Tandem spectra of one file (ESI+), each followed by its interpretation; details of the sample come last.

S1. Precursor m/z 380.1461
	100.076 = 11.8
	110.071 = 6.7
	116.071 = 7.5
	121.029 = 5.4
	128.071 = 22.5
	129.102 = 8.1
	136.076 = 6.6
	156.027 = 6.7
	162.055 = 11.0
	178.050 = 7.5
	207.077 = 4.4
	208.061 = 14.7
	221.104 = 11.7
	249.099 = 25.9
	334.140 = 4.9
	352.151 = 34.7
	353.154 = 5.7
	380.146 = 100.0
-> Ion C17H22N3O7+, likely [M+H]+ of C17H21N3O7; structure open. RT = 99 s.
Fragment ions: m/z 380.146 C17H22N3O7+ precursor; m/z 352.151 C16H22N3O6+; m/z 334.140 C16H20N3O5+; m/z 249.099 C13H15NO4+•; m/z 221.104 C12H15NO3+•; m/z 208.061 C10H10NO4+; m/z 207.077 C10H11N2O3+; m/z 178.050 C9H8NO3+; m/z 162.055 C9H8NO2+; m/z 136.076 C8H10NO+; m/z 129.102 C6H13N2O+; m/z 128.071 C6H10NO2+; m/z 121.029 C7H5O2+; m/z 116.071 C5H10NO2+; m/z 110.071 C5H8N3+; m/z 100.076 C5H10NO+
Possible structures for C17H21N3O7 [M+H]+ (probability): O=CN(O)CCCCC(NC(=O)C1COC(c2ccccc2O)=N1)C(=O)O (in silico): 0.10; other: 0.90

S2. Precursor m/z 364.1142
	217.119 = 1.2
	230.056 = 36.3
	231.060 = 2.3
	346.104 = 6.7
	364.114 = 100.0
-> [M+H]+ of C16H17N3O7, probably 7,8-Didemethyl-8-hydroxy-5-deazariboflavin, O=c1nc2n(CC(O)C(O)C(O)CO)c3cc(O)ccc3cc-2c(=O)[nH]1. RT = 108 s.
Fragment ions: m/z 364.114 C16H18N3O7+ precursor; m/z 346.104 C16H16N3O6+; m/z 230.056 C11H8N3O3+ from *n1c2nc(=O)[nH]c(=O)c-2cc2ccc(O)cc21
Possible structures for C16H17N3O7 [M+H]+ (probability): 7,8-Didemethyl-8-hydroxy-5-deazariboflavin, O=c1nc2n(CC(O)C(O)C(O)CO)c3cc(O)ccc3cc-2c(=O)[nH]1: 0.81; other: 0.19

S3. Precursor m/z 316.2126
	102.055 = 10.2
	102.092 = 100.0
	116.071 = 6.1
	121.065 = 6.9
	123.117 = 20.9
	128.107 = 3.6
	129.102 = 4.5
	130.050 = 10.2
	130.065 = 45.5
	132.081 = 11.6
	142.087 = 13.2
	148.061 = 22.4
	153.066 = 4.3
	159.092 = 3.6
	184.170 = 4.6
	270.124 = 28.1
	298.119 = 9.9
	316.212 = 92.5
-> Ion formula probably C16H30NO5+. RT = 112 s.
Fragment ions: m/z 316.212 C16H30NO5+ precursor; m/z 184.170 C11H22NO+; m/z 148.061 C5H10NO4+; m/z 142.087 C7H12NO2+; m/z 132.081 C9H10N+; m/z 130.065 C9H8N+; m/z 130.050 C5H8NO3+; m/z 123.117 C9H15+; m/z 121.065 C8H9O+; m/z 116.071 C5H10NO2+; m/z 102.092 C5H12NO+; m/z 102.055 C4H8NO2+
Possible structures for C16H29NO5 [M+H]+ (probability): CC1(C)CC(OC(=O)CCCC(=O)O)CC(C)(C)N1CCO (in silico): 0.12; other: 0.88

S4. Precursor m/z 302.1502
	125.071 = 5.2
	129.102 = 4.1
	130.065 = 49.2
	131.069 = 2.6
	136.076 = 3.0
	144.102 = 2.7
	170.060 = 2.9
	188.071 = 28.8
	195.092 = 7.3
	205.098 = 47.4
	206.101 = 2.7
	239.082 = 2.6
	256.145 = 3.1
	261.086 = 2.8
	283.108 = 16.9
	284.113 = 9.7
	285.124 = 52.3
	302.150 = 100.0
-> [M+H]+ of C16H19N3O3; a weak lead is prolyltryptophan, O=C(O)C(Cc1c[nH]c2ccccc12)NC(=O)C1CCCN1 or something close to it. Class: Carboxylic acids and derivatives. RT = 118 s.
Fragment ions: m/z 302.150 C16H20N3O3+ precursor; m/z 285.124 C16H17N2O3+; m/z 256.145 C15H18N3O+; m/z 239.082 C14H11N2O2+; m/z 205.098 C11H13N2O2+; m/z 195.092 C13H11N2+; m/z 188.071 C11H10NO2+; m/z 170.060 C11H8NO+; m/z 144.102 C7H14NO2+; m/z 136.076 C8H10NO+; m/z 130.065 C9H8N+; m/z 129.102 C6H13N2O+; m/z 125.071 C6H9N2O+
Possible structures for C16H19N3O3 [M+H]+ (probability): prolyltryptophan, O=C(O)C(Cc1c[nH]c2ccccc12)NC(=O)C1CCCN1: 0.57; other: 0.43

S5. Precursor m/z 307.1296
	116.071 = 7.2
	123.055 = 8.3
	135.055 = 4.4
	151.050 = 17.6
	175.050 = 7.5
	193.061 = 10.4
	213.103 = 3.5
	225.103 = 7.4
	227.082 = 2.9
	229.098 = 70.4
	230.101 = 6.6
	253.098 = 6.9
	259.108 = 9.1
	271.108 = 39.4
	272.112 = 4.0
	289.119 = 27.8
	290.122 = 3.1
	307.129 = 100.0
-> Ion formula probably C15H19N2O5+. RT = 121 s.
Fragment ions: m/z 307.129 C15H19N2O5+ precursor; m/z 289.119 C15H17N2O4+; m/z 271.108 C15H15N2O3+; m/z 259.108 C14H15N2O3+; m/z 253.098 C15H13N2O2+; m/z 229.098 C13H13N2O2+; m/z 227.082 C13H11N2O2+; m/z 225.103 C14H13N2O+; m/z 213.103 C13H13N2O+; m/z 193.061 C9H9N2O3+; m/z 175.050 C9H7N2O2+; m/z 151.050 C7H7N2O2+; m/z 135.055 C7H7N2O+; m/z 123.055 C6H7N2O+; m/z 116.071 C5H10NO2+

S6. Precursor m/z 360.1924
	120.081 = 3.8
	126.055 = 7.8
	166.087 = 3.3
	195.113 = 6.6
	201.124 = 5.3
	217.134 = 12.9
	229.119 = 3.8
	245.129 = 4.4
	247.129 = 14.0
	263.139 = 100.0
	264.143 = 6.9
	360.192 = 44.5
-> [M+H]+ of C19H25N3O4; a weak lead is Pro-Pro-Phe, O=C(O)C(Cc1ccccc1)NC(=O)C1CCCN1C(=O)C1CCCN1 or something close to it. RT = 130 s.
Fragment ions: m/z 360.192 C19H26N3O4+ precursor; m/z 263.139 C14H19N2O3+; m/z 245.129 C14H17N2O2+; m/z 217.134 C13H17N2O+; m/z 201.124 C9H17N2O3+; m/z 195.113 C10H15N2O2+; m/z 126.055 C6H8NO2+
Possible structures for C19H25N3O4 [M+H]+ (probability): Pro-Pro-Phe, O=C(O)C(Cc1ccccc1)NC(=O)C1CCCN1C(=O)C1CCCN1: 0.54; Pro-Phe-Pro, O=C(NC(Cc1ccccc1)C(=O)N1CCCC1C(=O)O)C1CCCN1: 0.07; Phe-Pro-Pro, NC(Cc1ccccc1)C(=O)N1CCCC1C(=O)N1CCCC1C(=O)O: 0.03; other: 0.36

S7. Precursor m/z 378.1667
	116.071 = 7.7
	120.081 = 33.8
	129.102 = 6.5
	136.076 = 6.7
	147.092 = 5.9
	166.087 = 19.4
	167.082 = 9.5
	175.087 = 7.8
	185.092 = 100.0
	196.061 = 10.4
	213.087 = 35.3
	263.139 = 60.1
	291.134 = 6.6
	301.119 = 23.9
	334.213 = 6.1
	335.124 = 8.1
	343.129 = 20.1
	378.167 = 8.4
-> [M+H]+ of C18H23N3O6; a weak lead is Asp-Pro-Phe, NC(CC(=O)O)C(=O)N1CCCC1C(=O)NC(Cc1ccccc1)C(=O)O or something close to it. Class: Polypeptides. RT = 133 s.
Fragment ions: m/z 378.167 C18H24N3O6+ precursor; m/z 343.129 C18H19N2O5+; m/z 335.124 C16H19N2O6+; m/z 301.119 C16H17N2O4+; m/z 291.134 C15H19N2O4+; m/z 263.139 C14H19N2O3+; m/z 213.087 C9H13N2O4+; m/z 196.061 C9H10NO4+; m/z 185.092 C8H13N2O3+; m/z 175.087 C10H11N2O+; m/z 167.082 C8H11N2O2+; m/z 166.087 C9H12NO2+; m/z 147.092 C9H11N2+; m/z 136.076 C8H10NO+; m/z 129.102 C6H13N2O+; m/z 120.081 C8H10N+; m/z 116.071 C5H10NO2+
Possible structures for C18H23N3O6 [M+H]+ (probability): Asp-Pro-Phe, NC(CC(=O)O)C(=O)N1CCCC1C(=O)NC(Cc1ccccc1)C(=O)O: 0.52; other: 0.48

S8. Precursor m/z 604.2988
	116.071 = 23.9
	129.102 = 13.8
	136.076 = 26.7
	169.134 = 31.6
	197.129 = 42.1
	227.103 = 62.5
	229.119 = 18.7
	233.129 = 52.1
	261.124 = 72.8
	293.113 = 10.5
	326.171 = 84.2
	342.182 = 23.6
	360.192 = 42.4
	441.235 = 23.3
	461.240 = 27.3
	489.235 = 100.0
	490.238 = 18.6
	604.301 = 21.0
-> Likely beta-casochemotide-1, CC(C)C(NC(=O)C1CCCN1C(=O)C(N)Cc1ccc(O)cc1)C(=O)NC(CCC(=O)O)C(=O)N1CCCC1C(=O)O or a close isomer (C29H41N5O9, [M+H]+). Class: Polypeptides. RT = 134 s.
Fragment ions: m/z 604.301 C29H42N5O9+ precursor; m/z 489.235 C24H33N4O7+; m/z 461.240 C23H33N4O6+; m/z 441.235 C20H33N4O7+; m/z 360.192 C19H26N3O4+; m/z 342.182 C19H24N3O3+; m/z 326.171 C15H24N3O5+; m/z 293.113 C14H17N2O5+; m/z 261.124 C14H17N2O3+; m/z 233.129 C13H17N2O2+; m/z 229.119 C10H17N2O4+; m/z 227.103 C10H15N2O4+; m/z 197.129 C10H17N2O2+; m/z 169.134 C9H17N2O+; m/z 136.076 C8H10NO+; m/z 129.102 C6H13N2O+; m/z 116.071 C5H10NO2+
Possible structures for C29H41N5O9 [M+H]+ (probability): beta-casochemotide-1, CC(C)C(NC(=O)C1CCCN1C(=O)C(N)Cc1ccc(O)cc1)C(=O)NC(CCC(=O)O)C(=O)N1CCCC1C(=O)O: 0.73; other: 0.27

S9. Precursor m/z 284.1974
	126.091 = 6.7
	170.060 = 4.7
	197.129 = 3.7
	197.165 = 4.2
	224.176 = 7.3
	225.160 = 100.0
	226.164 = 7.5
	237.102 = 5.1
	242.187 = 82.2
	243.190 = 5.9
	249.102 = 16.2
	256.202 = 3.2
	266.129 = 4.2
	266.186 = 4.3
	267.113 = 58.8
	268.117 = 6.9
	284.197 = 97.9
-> Ion formula probably C14H26N3O3+. RT = 141 s.
Fragment ions: m/z 284.197 C14H26N3O3+ precursor; m/z 266.186 C14H24N3O2+; m/z 242.187 C12H24N3O2+; m/z 225.160 C12H21N2O2+; m/z 224.176 C12H22N3O+; m/z 197.165 C11H21N2O+; m/z 126.091 C7H12NO+

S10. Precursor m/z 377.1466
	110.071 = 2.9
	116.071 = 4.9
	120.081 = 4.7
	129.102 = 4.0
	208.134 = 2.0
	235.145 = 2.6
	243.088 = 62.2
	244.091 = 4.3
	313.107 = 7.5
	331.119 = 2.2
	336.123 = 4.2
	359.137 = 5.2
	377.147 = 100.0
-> [M+H]+ of C17H20N4O6, probably Riboflavin, Cc1cc2nc3c(=O)[nH]c(=O)nc-3n(CC(O)C(O)C(O)CO)c2cc1C. Class: Pteridines and derivatives. RT = 142 s.
Fragment ions: m/z 377.147 C17H21N4O6+ precursor; m/z 313.107 C16H15N3O4+•; m/z 243.088 C12H11N4O2+ from *n1c2nc(=O)[nH]c(=O)c-2nc2cc(C)c(C)cc21; m/z 235.145 C13H19N2O2+; m/z 129.102 C6H13N2O+; m/z 120.081 C8H10N+; m/z 116.071 C5H10NO2+; m/z 110.071 C5H8N3+
Possible structures for C17H20N4O6 [M+H]+ (probability): Riboflavin, Cc1cc2nc3c(=O)[nH]c(=O)nc-3n(CC(O)C(O)C(O)CO)c2cc1C: 0.84; other: 0.16

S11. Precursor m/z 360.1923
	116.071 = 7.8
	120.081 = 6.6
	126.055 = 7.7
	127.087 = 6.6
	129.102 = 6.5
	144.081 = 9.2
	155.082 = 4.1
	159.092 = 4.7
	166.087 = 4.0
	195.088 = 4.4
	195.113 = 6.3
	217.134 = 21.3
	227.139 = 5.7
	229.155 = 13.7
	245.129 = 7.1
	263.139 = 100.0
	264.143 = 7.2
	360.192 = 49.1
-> [M+H]+ of C19H25N3O4; a weak lead is Pro-Pro-Phe, O=C(O)C(Cc1ccccc1)NC(=O)C1CCCN1C(=O)C1CCCN1 or something close to it. Class: Polypeptides. RT = 142 s.
Fragment ions: m/z 360.192 C19H26N3O4+ precursor; m/z 263.139 C14H19N2O3+; m/z 245.129 C14H17N2O2+; m/z 229.155 C11H21N2O3+; m/z 227.139 C11H19N2O3+; m/z 217.134 C13H17N2O+; m/z 195.113 C10H15N2O2+; m/z 166.087 C9H12NO2+; m/z 159.092 C10H11N2+; m/z 155.082 C7H11N2O2+; m/z 144.081 C10H10N+; m/z 129.102 C6H13N2O+; m/z 127.087 C6H11N2O+; m/z 126.055 C6H8NO2+; m/z 120.081 C8H10N+; m/z 116.071 C5H10NO2+
Possible structures for C19H25N3O4 [M+H]+ (probability): Pro-Pro-Phe, O=C(O)C(Cc1ccccc1)NC(=O)C1CCCN1C(=O)C1CCCN1: 0.52; Pro-Phe-Pro, O=C(NC(Cc1ccccc1)C(=O)N1CCCC1C(=O)O)C1CCCN1: 0.07; Phe-Pro-Pro, NC(Cc1ccccc1)C(=O)N1CCCC1C(=O)N1CCCC1C(=O)O: 0.03; other: 0.38

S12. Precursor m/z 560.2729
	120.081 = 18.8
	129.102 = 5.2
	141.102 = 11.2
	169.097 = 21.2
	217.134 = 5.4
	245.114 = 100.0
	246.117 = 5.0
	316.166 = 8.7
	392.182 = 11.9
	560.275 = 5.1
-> Likely CC(N)C(=O)N1CCCC1C(=O)NC(Cc1ccccc1)C(=O)N1CCCC1C(=O)NC(CCC(=O)O)C(=O)O or a close isomer (C27H37N5O8, [M+H]+). Class: Polypeptides. RT = 143 s.
Fragment ions: m/z 560.275 C27H38N5O8+ precursor; m/z 392.182 C19H26N3O6+; m/z 316.166 C17H22N3O3+; m/z 245.114 C10H17N2O5+; m/z 217.134 C13H17N2O+; m/z 169.097 C8H13N2O2+; m/z 141.102 C7H13N2O+; m/z 129.102 C6H13N2O+; m/z 120.081 C8H10N+
Possible structures for C27H37N5O8 [M+H]+ (probability): CC(N)C(=O)N1CCCC1C(=O)NC(Cc1ccccc1)C(=O)N1CCCC1C(=O)NC(CCC(=O)O)C(=O)O: 0.77; other: 0.23

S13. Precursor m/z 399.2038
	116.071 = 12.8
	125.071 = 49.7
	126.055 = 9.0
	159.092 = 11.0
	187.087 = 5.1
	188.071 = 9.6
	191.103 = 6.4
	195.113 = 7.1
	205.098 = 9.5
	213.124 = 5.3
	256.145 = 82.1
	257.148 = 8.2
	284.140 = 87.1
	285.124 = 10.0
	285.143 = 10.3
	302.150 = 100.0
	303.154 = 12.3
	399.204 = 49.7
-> [M+H]+ of C21H26N4O4; a weak lead is O=C(O)C(Cc1c[nH]c2ccccc12)NC(=O)C1CCCN1C(=O)C1CCCN1 or something close to it. RT = 155 s.
Fragment ions: m/z 399.204 C21H27N4O4+ precursor; m/z 302.150 C16H20N3O3+; m/z 285.124 C16H17N2O3+; m/z 284.140 C16H18N3O2+; m/z 256.145 C15H18N3O+; m/z 213.124 C10H17N2O3+; m/z 205.098 C11H13N2O2+; m/z 195.113 C10H15N2O2+; m/z 191.103 C7H15N2O4+; m/z 188.071 C11H10NO2+; m/z 187.087 C11H11N2O+; m/z 159.092 C10H11N2+; m/z 126.055 C6H8NO2+; m/z 125.071 C6H9N2O+; m/z 116.071 C5H10NO2+
Possible structures for C21H26N4O4 [M+H]+ (probability): O=C(O)C(Cc1c[nH]c2ccccc12)NC(=O)C1CCCN1C(=O)C1CCCN1: 0.41; other: 0.59

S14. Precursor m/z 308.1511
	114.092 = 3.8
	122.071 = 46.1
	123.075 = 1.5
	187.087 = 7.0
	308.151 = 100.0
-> Ion formula probably C16H22NO5+. A better scan would help confirm this. RT = 156 s

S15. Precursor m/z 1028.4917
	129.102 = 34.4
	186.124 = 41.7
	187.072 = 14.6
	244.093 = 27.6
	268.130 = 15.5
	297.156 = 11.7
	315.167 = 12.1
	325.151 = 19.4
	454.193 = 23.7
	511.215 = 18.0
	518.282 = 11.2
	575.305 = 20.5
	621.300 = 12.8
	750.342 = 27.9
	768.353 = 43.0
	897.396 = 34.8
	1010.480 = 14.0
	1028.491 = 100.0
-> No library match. Formula: undetermined. Precursor loses H2O to 1010.480. By mass alone: 129.102 C6H13N2O+. RT = 164 s

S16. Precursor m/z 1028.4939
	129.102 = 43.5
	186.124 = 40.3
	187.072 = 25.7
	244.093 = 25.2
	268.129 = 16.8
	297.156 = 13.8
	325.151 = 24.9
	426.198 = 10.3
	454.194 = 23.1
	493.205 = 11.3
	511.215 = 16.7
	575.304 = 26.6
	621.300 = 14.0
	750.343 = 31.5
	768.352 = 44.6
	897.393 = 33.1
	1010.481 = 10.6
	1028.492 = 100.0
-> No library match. Formula: undetermined. Precursor loses H2O to 1010.481. By mass alone: 129.102 C6H13N2O+. RT = 164 s

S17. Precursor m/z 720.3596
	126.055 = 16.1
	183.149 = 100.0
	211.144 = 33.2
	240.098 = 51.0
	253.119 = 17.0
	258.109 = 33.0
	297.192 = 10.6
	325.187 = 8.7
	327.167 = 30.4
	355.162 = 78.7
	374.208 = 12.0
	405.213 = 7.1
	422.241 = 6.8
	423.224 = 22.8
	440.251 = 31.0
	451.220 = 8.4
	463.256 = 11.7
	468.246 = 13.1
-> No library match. Formula: undetermined. By mass alone: 126.055 C6H8NO2+. RT = 172 s

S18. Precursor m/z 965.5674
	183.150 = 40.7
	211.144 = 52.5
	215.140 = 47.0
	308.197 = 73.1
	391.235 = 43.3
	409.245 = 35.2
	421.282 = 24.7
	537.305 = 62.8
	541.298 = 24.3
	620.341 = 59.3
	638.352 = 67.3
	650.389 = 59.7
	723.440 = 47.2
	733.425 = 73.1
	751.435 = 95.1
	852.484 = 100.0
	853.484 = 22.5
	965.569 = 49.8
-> Ion C45H77N10O13+, likely [M+H]+ of C45H76N10O13; structure open. RT = 188 s.
Fragment ions: m/z 965.569 C45H77N10O13+ precursor; m/z 308.197 C16H26N3O3+; m/z 215.140 C10H19N2O3+; m/z 211.144 C11H19N2O2+; m/z 183.150 C10H19N2O+
Possible structures for C45H76N10O13 [M+H]+ (probability): CCC(C)C(N)C(=O)N1CCCC1C(=O)N1CCCC1C(=O)NC(CC(C)C)C(=O)NC(C(=O)NC(CCC(N)=O)C(=O)NC(C(=O)N1CCCC1C(=O)NC(C(=O)O)C(C)C)C(C)O)C(C)O: 0.51; other: 0.49

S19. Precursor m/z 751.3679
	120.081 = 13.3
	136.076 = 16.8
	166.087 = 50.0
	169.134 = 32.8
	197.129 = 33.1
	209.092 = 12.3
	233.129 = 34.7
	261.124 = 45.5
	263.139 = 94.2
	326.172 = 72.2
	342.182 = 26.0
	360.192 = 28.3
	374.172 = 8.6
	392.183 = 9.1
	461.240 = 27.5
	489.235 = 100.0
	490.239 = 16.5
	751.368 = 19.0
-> Likely CC(C)C(NC(=O)C1CCCN1C(=O)C(N)Cc1ccc(O)cc1)C(=O)NC(CCC(=O)O)C(=O)N1CCCC1C(=O)NC(Cc1ccccc1)C(=O)O or a close isomer (C38H50N6O10, [M+H]+). Class: Carboxylic acids and derivatives. RT = 201 s.
Fragment ions: m/z 751.368 C38H51N6O10+ precursor; m/z 489.235 C24H33N4O7+; m/z 392.183 C19H26N3O6+; m/z 374.172 C19H24N3O5+; m/z 360.192 C19H26N3O4+; m/z 342.182 C19H24N3O3+; m/z 326.172 C15H24N3O5+; m/z 263.139 C14H19N2O3+; m/z 261.124 C14H17N2O3+; m/z 233.129 C13H17N2O2+; m/z 209.092 C10H13N2O3+; m/z 197.129 C10H17N2O2+; m/z 169.134 C9H17N2O+; m/z 166.087 C9H12NO2+; m/z 136.076 C8H10NO+; m/z 120.081 C8H10N+
Possible structures for C38H50N6O10 [M+H]+ (probability): CC(C)C(NC(=O)C1CCCN1C(=O)C(N)Cc1ccc(O)cc1)C(=O)NC(CCC(=O)O)C(=O)N1CCCC1C(=O)NC(Cc1ccccc1)C(=O)O: 0.79; other: 0.21

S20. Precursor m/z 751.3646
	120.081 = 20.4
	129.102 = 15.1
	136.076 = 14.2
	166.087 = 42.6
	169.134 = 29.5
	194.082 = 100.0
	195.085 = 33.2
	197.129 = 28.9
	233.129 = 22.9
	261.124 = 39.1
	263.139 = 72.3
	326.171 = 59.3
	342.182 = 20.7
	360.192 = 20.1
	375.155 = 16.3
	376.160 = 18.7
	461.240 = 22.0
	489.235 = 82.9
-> Likely CC(C)C(NC(=O)C1CCCN1C(=O)C(N)Cc1ccc(O)cc1)C(=O)NC(CCC(=O)O)C(=O)N1CCCC1C(=O)NC(Cc1ccccc1)C(=O)O or a close isomer (C38H50N6O10, [M+H]+). Class: Carboxylic acids and derivatives. RT = 205 s.
Fragment ions: m/z 489.235 C24H33N4O7+; m/z 360.192 C19H26N3O4+; m/z 342.182 C19H24N3O3+; m/z 326.171 C15H24N3O5+; m/z 263.139 C14H19N2O3+; m/z 261.124 C14H17N2O3+; m/z 233.129 C13H17N2O2+; m/z 197.129 C10H17N2O2+; m/z 194.082 C10H12NO3+; m/z 169.134 C9H17N2O+; m/z 166.087 C9H12NO2+; m/z 136.076 C8H10NO+; m/z 129.102 C6H13N2O+; m/z 120.081 C8H10N+
Possible structures for C38H50N6O10 [M+H]+ (probability): CC(C)C(NC(=O)C1CCCN1C(=O)C(N)Cc1ccc(O)cc1)C(=O)NC(CCC(=O)O)C(=O)N1CCCC1C(=O)NC(Cc1ccccc1)C(=O)O: 0.76; other: 0.24

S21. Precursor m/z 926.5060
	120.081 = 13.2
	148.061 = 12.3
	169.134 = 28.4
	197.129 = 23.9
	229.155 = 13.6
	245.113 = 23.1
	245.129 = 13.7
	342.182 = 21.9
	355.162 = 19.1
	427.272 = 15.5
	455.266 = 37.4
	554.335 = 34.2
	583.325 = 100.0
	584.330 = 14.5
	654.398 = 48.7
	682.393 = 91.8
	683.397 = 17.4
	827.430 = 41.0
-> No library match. Formula: undetermined. By mass alone: 169.134 C9H17N2O+, 120.081 C8H10N+. RT = 208 s

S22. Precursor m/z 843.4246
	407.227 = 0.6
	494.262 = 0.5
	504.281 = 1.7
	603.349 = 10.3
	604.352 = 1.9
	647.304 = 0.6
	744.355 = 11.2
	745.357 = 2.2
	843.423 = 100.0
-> Ion C38H60N8NaO12+, likely [M+Na]+ of C38H60N8O12; structure open. Another ion of the same compound would help confirm this. RT = 209 s

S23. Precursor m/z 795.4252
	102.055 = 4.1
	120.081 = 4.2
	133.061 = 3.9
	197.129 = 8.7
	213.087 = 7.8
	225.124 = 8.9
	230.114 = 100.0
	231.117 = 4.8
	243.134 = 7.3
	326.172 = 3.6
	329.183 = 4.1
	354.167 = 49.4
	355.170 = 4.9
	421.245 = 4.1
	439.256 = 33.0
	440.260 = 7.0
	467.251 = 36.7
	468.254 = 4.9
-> Ion C36H59N8O12+, likely [M+H]+ of C36H58N8O12; structure open. RT = 211 s.
Fragment ions: m/z 225.124 C11H17N2O3+; m/z 197.129 C10H17N2O2+; m/z 120.081 C8H10N+; m/z 102.055 C4H8NO2+
Possible structures for C36H58N8O12 [M+H]+ (probability): CCC(C)C(NC(=O)C(CCC(=O)O)NC(=O)C(CC(C)C)NC(=O)C1CCC(=O)N1)C(=O)NC(C(=O)N1CCCC1C(=O)NC(CC(N)=O)C(=O)O)C(C)C (in silico): 0.08; CCC(C)C(NC(=O)C1CCC(=O)N1)C(=O)NC(CCC(=O)O)C(=O)NC(C(=O)NC(C(=O)N1CCCC1C(=O)NC(CC(N)=O)C(=O)O)C(C)C)C(C)CC (in silico): 0.03; other: 0.89

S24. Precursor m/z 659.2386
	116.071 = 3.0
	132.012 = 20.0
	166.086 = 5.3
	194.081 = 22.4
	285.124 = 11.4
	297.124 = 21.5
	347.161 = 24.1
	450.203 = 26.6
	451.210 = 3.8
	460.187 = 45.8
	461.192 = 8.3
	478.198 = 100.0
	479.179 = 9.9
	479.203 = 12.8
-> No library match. Tentative formulas, best first: C39H35N2O8+ (score 0.09, explains 94%). RT = 215 s

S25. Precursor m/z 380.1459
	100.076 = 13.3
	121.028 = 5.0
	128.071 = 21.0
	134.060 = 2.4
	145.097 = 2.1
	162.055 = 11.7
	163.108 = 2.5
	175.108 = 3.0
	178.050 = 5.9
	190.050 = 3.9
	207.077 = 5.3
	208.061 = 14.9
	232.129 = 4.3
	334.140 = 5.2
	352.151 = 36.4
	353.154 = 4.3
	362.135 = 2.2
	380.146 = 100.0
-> Ion C17H22N3O7+, likely [M+H]+ of C17H21N3O7; structure open. RT = 216 s.
Fragment ions: m/z 380.146 C17H22N3O7+ precursor; m/z 362.135 C17H20N3O6+; m/z 352.151 C16H22N3O6+; m/z 334.140 C16H20N3O5+; m/z 232.129 C9H18N3O4+; m/z 208.061 C10H10NO4+; m/z 207.077 C10H11N2O3+; m/z 190.050 C10H8NO3+; m/z 178.050 C9H8NO3+; m/z 175.108 C7H15N2O3+; m/z 163.108 C6H15N2O3+; m/z 162.055 C9H8NO2+; m/z 145.097 C6H13N2O2+; m/z 134.060 C8H8NO+; m/z 128.071 C6H10NO2+; m/z 121.028 C7H5O2+; m/z 100.076 C5H10NO+
Possible structures for C17H21N3O7 [M+H]+ (probability): O=CN(O)CCCCC(NC(=O)C1COC(c2ccccc2O)=N1)C(=O)O (in silico): 0.10; other: 0.90

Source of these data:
Organism: Streptomyces sp.
Mass spectrometer: Q Exactive
Study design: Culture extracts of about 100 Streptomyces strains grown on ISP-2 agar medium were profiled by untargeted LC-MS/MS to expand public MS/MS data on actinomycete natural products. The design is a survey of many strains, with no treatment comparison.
Medium: ISP-2 agar
Extract: methanol
Method: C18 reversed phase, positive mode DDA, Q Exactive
Time: 14 days
Material: culture extract
Dataset: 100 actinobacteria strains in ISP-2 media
